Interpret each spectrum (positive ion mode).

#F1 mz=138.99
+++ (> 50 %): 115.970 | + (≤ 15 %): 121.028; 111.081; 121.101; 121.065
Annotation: No confident formula. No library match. RT 111 s.

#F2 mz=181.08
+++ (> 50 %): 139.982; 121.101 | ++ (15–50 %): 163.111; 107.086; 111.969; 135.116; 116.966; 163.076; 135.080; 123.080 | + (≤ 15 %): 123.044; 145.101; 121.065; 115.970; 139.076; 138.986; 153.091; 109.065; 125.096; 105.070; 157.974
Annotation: Fragments with one fitting formula: 107.086 C8H11+, 105.070 C8H9+. No confident formula. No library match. RT 113 s.

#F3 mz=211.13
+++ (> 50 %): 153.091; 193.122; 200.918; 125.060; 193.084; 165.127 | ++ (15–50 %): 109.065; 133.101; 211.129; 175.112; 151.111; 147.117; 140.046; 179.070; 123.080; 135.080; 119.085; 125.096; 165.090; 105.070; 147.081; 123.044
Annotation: Fragments with one fitting formula: 135.080 C9H11O+. No confident formula. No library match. RT 113 s.

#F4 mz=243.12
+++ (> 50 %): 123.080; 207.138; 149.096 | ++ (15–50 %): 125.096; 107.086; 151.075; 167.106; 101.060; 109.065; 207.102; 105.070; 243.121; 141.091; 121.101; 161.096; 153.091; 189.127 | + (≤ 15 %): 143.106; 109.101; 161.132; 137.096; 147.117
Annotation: Fragments with one fitting formula: 107.086 C8H11+, 105.070 C8H9+, 101.060 C5H9O2+. No confident formula. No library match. RT 113 s.

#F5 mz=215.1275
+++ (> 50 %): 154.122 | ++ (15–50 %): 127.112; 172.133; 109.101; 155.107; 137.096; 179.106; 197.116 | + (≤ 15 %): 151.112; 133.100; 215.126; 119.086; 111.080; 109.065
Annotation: Fragments with one fitting formula: 155.107 C9H15O2+, 154.122 C9H16NO+, 151.112 C10H15O+, 137.096 C9H13O+, 127.112 C8H15O+, 111.080 C7H11O+, 109.101 C8H13+, 109.065 C7H9O+. No confident formula. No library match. RT 114 s.

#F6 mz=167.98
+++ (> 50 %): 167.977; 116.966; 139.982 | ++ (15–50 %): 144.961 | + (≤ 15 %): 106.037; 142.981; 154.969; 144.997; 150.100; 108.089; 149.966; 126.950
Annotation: Likely inorganic or metal-containing ion. RT 114 s.

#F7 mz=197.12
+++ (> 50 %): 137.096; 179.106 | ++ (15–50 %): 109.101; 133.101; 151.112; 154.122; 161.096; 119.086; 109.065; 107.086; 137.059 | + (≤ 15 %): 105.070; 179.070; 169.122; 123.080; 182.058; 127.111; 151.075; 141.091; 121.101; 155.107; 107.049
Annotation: No confident formula. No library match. RT 115 s.

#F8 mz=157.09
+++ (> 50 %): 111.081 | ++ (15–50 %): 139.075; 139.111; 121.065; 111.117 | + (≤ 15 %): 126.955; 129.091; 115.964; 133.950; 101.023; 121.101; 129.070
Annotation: No confident formula. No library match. RT 116 s.

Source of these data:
The study covers: Homo sapiens, Felis catus
MS platform: qExactive
This injection: extract: 70% methanol swab extract; method: C18 reversed phase, positive mode, QExactive, data-dependent MS/MS
Study: Fermentation Festival Samples GNPS
Keywords: Fermentation
MassIVE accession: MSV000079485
